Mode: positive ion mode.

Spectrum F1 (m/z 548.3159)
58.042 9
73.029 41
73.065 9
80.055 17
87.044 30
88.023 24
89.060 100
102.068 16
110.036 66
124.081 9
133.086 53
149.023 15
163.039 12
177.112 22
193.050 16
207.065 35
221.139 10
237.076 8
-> Small ions: 89.060 C4H9O2+, 87.044 C4H7O2+, 73.065 C4H9O+, 73.029 C3H5O2+. Possible markers: 89.060 (polyethylene glycol unit). No confident formula. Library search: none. The spectrum may be mixed. RT 11.6 min. Collision energy 30.

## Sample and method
Instrument: Thermo Scientific Q Exactive Plus
